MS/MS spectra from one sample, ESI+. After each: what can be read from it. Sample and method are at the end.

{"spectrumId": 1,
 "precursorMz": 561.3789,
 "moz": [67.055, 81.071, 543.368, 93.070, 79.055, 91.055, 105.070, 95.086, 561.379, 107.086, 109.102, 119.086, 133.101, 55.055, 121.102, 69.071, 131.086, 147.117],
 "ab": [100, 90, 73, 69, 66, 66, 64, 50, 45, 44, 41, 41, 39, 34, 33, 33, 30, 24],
 "ann": ["C5H7+", "C6H9+", "C33H51O6+ (H2O lost)", "C7H9+", "C6H7+", "C7H7+", "C8H9+", "C7H11+", "precursor", "C8H11+", "C8H13+", "C9H11+", "C10H13+", "C4H7+", "C9H13+", "C5H9+", "C10H11+", "C11H15+"]}
Call: Likely formula C33H52O7 ([M+H]+, ion C33H53O7+). Energy setting: 27.5.

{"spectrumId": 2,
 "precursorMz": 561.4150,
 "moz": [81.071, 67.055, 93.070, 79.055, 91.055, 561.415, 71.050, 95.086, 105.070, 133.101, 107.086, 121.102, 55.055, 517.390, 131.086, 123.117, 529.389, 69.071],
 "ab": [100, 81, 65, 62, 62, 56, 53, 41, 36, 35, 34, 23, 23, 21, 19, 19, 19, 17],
 "ann": ["C6H9+", "C5H7+", "C7H9+", "C6H7+", "C7H7+", "precursor", "C4H7O+", "C7H11+", "C8H9+", "C10H13+", "C8H11+", "C9H13+", "C4H7+", "C32H53O5+ (C2H4O lost)", "C10H11+", "C9H15+", "C33H53O5+ (CH4O lost)", "C5H9+"]}
Call: Best ion formula, uncertain: C34H57O6+. Energy setting: 27.5.

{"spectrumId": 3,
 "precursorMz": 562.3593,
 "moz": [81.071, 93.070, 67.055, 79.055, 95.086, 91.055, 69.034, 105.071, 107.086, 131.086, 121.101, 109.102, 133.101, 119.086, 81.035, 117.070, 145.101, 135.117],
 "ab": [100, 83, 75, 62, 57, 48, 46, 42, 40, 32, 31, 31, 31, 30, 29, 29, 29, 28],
 "ann": ["C6H9+", "C7H9+", "C5H7+", "C6H7+", "C7H11+", "C7H7+", "C4H5O+", "C8H9+", "C8H11+", "C10H11+", "C9H13+", "C8H13+", "C10H13+", "C9H11+", "C5H5O+", "C9H9+", "C11H13+", "C10H15+"]}
Call: Likely formula C28H48O10 ([M+NH4]+, ion C28H52NO10+). Energy setting: 27.5.

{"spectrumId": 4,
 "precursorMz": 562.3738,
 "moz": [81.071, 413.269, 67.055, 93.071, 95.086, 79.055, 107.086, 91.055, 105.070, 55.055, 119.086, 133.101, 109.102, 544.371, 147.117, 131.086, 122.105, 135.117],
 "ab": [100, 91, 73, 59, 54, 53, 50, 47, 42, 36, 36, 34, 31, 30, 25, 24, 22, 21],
 "ann": ["C6H9+", "C26H37O4+ (C6H15NO3 lost)", "C5H7+", "C7H9+", "C7H11+", "C6H7+", "C8H11+", "C7H7+", "C8H9+", "C4H7+", "C9H11+", "C10H13+", "C8H13+", "", "C11H15+", "C10H11+", "", "C10H15+"]}
Call: Best ion formula, uncertain: C32H52NO7+. Energy setting: 27.5.

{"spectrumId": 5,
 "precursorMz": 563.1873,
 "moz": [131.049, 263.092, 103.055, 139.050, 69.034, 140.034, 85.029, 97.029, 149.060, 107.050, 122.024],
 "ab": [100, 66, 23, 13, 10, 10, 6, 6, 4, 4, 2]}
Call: Tentative formulas, best first: C26H31N2O12+, score 0.60. Under C26H31N2O12+: assigned ions: 263.092 C14H15O5+, 149.060 C9H9O2+, 140.034 C6H6NO3+, 139.050 C6H7N2O2+, 131.049 C9H7O+, 103.055 C8H7+, 97.029 C5H5O2+, 85.029 C4H5O2+, 69.034 C4H5O+. Energy setting: 27.5.

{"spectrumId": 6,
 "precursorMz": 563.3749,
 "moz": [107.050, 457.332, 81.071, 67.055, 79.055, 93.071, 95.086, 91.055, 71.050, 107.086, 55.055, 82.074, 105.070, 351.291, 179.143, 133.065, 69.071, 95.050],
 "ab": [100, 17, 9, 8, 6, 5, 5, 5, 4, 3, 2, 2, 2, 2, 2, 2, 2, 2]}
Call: Low-mass fragments fit 107.050 C7H7O+, 95.086 C7H11+, 93.071 C7H9+, 81.071 C6H9+, 79.055 C6H7+. Tentative formulas, best first: C36H51O5+, score 0.14. Energy setting: 27.5.

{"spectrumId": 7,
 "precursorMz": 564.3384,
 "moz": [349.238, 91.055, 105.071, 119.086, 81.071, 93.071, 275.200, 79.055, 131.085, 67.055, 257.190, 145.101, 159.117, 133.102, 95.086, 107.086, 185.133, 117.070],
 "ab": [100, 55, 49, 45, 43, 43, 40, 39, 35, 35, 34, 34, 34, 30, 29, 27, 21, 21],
 "ann": ["", "C7H7+", "C8H9+", "C9H11+", "C6H9+", "C7H9+", "C18H27O2+", "C6H7+", "C10H11+", "C5H7+", "C18H25O+", "C11H13+", "C12H15+", "C10H13+", "C7H11+", "C8H11+", "C14H17+", "C9H9+"]}
Call: Likely formula C27H46O11 ([M+NH4]+, ion C27H50NO11+). Energy setting: 27.5.

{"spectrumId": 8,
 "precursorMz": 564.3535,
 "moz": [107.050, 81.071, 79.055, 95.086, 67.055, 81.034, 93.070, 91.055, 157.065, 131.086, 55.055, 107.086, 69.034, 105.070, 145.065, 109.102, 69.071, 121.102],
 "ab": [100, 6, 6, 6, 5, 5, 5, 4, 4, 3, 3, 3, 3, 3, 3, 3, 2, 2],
 "ann": ["C7H7O+", "C6H9+", "C6H7+", "C7H11+", "C5H7+", "C5H5O+", "C7H9+", "C7H7+", "", "", "", "", "", "", "", "", "", ""]}
Call: Likely formula C31H46O8 ([M+NH4]+, ion C31H50NO8+). Energy setting: 27.5.

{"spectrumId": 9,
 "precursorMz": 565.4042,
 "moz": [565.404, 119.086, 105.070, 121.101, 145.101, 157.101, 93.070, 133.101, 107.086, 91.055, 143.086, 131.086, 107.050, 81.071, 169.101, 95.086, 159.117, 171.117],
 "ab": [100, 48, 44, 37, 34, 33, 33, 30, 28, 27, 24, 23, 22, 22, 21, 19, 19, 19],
 "ann": ["precursor", "C9H11+", "C8H9+", "C9H13+", "C11H13+", "C12H13+", "C7H9+", "C10H13+", "C8H11+", "C7H7+", "C11H11+", "C10H11+", "C7H7O+", "C6H9+", "C13H13+", "C7H11+", "C12H15+", "C13H15+"]}
Call: Tentatively CC(C#CC1=C(C)CC(O)CC1(C)C)=CC=CC(C)=CC=CC=C(C)C=CC=C(C)C#CC1C(C)=CC(O)CC1(C)C or a related isomer (C40H52O2, [M+H]+). Energy setting: 27.5.
Possible structures (probability): 0.05 violaxanthin, CC(C=CC=C(C)C=CC12OC1(C)CC(O)CC2(C)C)=CC=CC=C(C)C=CC=C(C)C=CC12OC1(C)CC(O)CC2(C)C as [M+H-2H2O]+ | 0.05 CC(C#CC1=C(C)CC(O)CC1(C)C)=CC=CC(C)=CC=CC=C(C)C=CC=C(C)C#CC1C(C)=CC(O)CC1(C)C as [M+H]+ | 0.90 something else

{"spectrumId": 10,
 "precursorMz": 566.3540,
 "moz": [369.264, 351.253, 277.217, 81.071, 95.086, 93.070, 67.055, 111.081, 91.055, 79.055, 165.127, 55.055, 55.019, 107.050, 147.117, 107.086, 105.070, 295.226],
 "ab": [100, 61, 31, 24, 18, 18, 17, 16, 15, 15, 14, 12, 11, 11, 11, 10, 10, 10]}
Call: Low-mass fragments fit 111.081 C7H11O+, 107.086 C8H11+, 107.050 C7H7O+, 105.070 C8H9+, 95.086 C7H11+, 93.070 C7H9+, 91.055 C7H7+. Commonly read as 91.055 (benzyl or tropylium), though other structures fit. Energy setting: 27.5.

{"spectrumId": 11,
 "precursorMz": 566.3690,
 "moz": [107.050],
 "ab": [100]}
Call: Low-mass fragments fit 107.050 C7H7O+. Tentative formulas, best first: C31H52NO8+, score 0.89. Energy setting: 27.5.

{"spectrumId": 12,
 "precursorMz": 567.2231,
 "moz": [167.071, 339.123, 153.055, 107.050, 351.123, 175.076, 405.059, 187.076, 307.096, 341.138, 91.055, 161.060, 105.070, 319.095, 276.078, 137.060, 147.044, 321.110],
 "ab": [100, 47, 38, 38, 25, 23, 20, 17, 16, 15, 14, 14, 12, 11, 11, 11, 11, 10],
 "ann": ["C9H11O3+", "C20H19O5+", "C8H9O3+", "C7H7O+", "C21H19O5+", "C11H11O2+", "", "C12H11O2+", "", "C20H21O5+", "C7H7+", "C10H9O2+", "C8H9+", "", "C18H12O3+•", "C8H9O2+", "C9H7O2+", ""]}
Call: Best ion formula, uncertain: C31H35O10+. Energy setting: 27.5.

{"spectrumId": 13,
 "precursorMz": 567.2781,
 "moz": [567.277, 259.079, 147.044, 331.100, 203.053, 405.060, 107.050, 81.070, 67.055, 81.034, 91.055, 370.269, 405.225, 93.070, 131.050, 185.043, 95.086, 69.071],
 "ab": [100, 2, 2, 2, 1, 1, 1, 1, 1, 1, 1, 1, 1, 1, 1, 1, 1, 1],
 "ann": ["precursor", "C9H16NaO7+", "C9H7O2+", "", "C6H12NaO6+", "", "C7H7O+", "C6H9+", "C5H7+", "C5H5O+", "C7H7+", "", "C21H34NaO6+ (C6H10O5 lost)", "C7H9+", "C9H7O+", "C6H10NaO5+", "C7H11+", "C5H9+"]}
Call: Best ion formula, uncertain: C27H44NaO11+. Energy setting: 27.5.

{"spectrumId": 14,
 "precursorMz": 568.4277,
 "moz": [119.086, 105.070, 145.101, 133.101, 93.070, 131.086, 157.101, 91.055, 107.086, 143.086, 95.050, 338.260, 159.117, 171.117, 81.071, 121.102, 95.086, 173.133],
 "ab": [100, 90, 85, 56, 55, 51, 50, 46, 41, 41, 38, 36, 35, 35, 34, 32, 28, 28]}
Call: Low-mass fragments fit 173.133 C13H17+, 171.117 C13H15+, 159.117 C12H15+, 157.101 C12H13+, 145.101 C11H13+, 143.086 C11H11+, 133.101 C10H13+, 131.086 C10H11+, 121.102 C9H13+, 119.086 C9H11+, 107.086 C8H11+, 105.070 C8H9+, 95.086 C7H11+, 95.050 C6H7O+, 93.070 C7H9+, 91.055 C7H7+, 81.071 C6H9+. Commonly read as 91.055 (benzyl or tropylium), though other structures fit. Tentative formulas, best first: C36H59NO2P+, score 0.19. Energy setting: 27.5.

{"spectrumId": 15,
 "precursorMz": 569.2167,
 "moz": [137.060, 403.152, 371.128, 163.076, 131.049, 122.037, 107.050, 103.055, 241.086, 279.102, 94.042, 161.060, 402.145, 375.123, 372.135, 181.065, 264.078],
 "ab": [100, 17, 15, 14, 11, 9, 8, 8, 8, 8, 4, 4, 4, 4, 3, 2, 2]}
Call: Low-mass fragments fit 107.050 C7H7O+, 103.055 C8H7+. Energy setting: 27.5.

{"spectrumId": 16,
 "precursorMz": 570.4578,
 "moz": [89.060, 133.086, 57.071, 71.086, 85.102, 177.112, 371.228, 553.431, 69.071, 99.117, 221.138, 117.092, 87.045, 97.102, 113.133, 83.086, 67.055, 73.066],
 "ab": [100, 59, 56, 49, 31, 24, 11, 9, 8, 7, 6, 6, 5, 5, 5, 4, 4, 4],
 "ann": ["C4H9O2+", "C6H13O3+", "C4H9+", "C5H11+", "C6H13+", "C8H17O4+", "C16H35O9+ (C13H29N lost)", "", "C5H9+", "C7H15+", "C10H21O5+", "C6H13O2+", "C4H7O2+", "C7H13+", "C8H17+", "C6H11+", "C5H7+", "C4H9O+"]}
Call: Tentatively CCCCCCCCCCCCCOCCOCCOCCOCCOCCOCCOCCOCCO or a related isomer (C29H60O9, [M+NH4]+). Class: Organooxygen compounds. Energy setting: 27.5.
Possible structures for C29H60O9 [M+NH4]+ (probability): 0.41 CCCCCCCCCCCCCOCCOCCOCCOCCOCCOCCOCCOCCO | 0.10 CC(C)CCCCCCCCCCOCCOCCOCCOCCOCCOCCOCCOCCO | 0.49 something else

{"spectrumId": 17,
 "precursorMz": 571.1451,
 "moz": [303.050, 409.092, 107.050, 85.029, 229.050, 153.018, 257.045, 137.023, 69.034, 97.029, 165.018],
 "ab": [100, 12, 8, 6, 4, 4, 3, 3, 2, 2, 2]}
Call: Likely formula C28H26O13 ([M+H]+, ion C28H27O13+). Energy setting: 27.5.

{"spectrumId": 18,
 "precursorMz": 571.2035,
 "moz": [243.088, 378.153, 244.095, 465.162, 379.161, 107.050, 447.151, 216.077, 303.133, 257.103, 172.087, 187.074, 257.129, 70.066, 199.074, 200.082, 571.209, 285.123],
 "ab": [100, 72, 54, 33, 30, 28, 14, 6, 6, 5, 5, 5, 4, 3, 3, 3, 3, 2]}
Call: Low-mass fragments fit 172.087 C10H10N3+, 107.050 C7H7O+. Energy setting: 27.5.

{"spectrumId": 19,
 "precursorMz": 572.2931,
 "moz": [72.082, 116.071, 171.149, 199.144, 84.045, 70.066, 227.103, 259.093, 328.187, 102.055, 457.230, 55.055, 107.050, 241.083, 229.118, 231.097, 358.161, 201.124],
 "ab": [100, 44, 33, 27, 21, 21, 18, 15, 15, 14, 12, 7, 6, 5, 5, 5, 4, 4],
 "ann": ["C4H10N+", "C5H10NO2+", "C9H19N2O+", "C10H19N2O2+", "C4H6NO+", "C4H8N+", "C10H15N2O4+", "C10H15N2O6+", "", "C4H8NO2+", "C20H33N4O8+ (C5H9NO2 lost)", "C4H7+", "C7H7O+", "C10H13N2O5+", "C10H17N2O4+", "", "", ""]}
Call: Best ion formula, uncertain: C25H42N5O10+. This spectrum alone may not be enough to confirm it. Energy setting: 27.5.

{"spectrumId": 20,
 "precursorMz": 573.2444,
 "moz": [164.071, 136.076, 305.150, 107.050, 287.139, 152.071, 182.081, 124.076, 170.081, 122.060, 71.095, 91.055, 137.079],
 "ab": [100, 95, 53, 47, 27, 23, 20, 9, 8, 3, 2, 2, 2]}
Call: Low-mass fragments fit 170.081 C8H12NO3+, 152.071 C8H10NO2+, 136.076 C8H10NO+, 124.076 C7H10NO+, 107.050 C7H7O+. Commonly read as 136.076 (tyrosine immonium), though other structures fit. Energy setting: 27.5.

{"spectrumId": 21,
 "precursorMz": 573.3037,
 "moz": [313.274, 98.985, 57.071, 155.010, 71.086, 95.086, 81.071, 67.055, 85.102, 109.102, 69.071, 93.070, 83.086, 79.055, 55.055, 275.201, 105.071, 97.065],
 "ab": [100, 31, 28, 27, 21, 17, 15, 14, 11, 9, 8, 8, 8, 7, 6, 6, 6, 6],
 "ann": ["C19H37O3+", "H4O4P+", "C4H9+", "C3H8O5P+", "C5H11+", "C7H11+", "C6H9+", "C5H7+", "C6H13+", "C8H13+", "C5H9+", "C7H9+", "C6H11+", "C6H7+", "C4H7+", "C18H27O2+", "C8H9+", "C6H9O+"]}
Call: Likely the lipid LPI 16:0 (C25H49O12P, [M+H]+). Energy setting: 27.5.

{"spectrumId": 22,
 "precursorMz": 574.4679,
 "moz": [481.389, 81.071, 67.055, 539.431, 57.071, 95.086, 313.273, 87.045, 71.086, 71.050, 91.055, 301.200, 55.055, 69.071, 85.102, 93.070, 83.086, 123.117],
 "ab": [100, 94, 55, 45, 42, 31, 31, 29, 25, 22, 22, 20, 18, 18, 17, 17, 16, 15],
 "ann": ["", "C6H9+", "C5H7+", "C32H59O6+ (H2O + NH3 lost)", "C4H9+", "C7H11+", "", "C4H7O2+", "C5H11+", "C4H7O+", "C7H7+", "", "C4H7+", "C5H9+", "C6H13+", "C7H9+", "C6H11+", "C9H15+"]}
Call: The ion is C32H64NO7+. Energy setting: 27.5.

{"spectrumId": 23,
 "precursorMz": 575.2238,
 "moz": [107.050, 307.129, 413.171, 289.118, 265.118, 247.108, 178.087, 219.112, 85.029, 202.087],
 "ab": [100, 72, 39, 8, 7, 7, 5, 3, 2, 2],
 "ann": ["C7H7O+", "C15H19N2O5+", "C22H25N2O6+ (C6H10O5 lost)", "C15H17N2O4+", "C13H17N2O4+", "C13H15N2O3+", "C10H12NO2+", "", "", ""]}
Call: Likely formula C28H34N2O11 ([M+H]+, ion C28H35N2O11+). Energy setting: 27.5.

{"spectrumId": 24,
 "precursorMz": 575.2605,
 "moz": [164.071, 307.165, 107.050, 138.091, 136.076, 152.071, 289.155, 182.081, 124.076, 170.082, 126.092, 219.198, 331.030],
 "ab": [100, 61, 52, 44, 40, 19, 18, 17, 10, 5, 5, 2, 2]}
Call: Low-mass fragments fit 170.082 C8H12NO3+, 152.071 C8H10NO2+, 138.091 C8H12NO+, 136.076 C8H10NO+, 126.092 C7H12NO+, 124.076 C7H10NO+, 107.050 C7H7O+. Commonly read as 136.076 (tyrosine immonium), though other structures fit. Tentative formulas, best first: C29H39N2O10+, score 0.44. Energy setting: 27.5.

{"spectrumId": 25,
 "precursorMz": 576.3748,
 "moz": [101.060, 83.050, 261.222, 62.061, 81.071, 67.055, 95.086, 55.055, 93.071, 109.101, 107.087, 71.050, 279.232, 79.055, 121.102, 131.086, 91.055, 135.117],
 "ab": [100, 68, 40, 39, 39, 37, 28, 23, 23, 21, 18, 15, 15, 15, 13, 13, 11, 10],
 "ann": ["C5H9O2+", "C5H7O+", "C18H29O+", "C2H8NO+", "C6H9+", "C5H7+", "C7H11+", "C4H7+", "C7H9+", "C8H13+", "C8H11+", "C4H7O+", "C18H31O2+", "C6H7+", "C9H13+", "C10H11+", "C7H7+", "C10H15+"]}
Call: Best ion formula, uncertain: C29H54NO10+. Energy setting: 27.5.

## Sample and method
Species named by the depositors: Bletilla striata
Mass spectrometer: Q Exactive
Data set: Reference metabolome of Bletilla striata, several tissues, redundant spectra removed
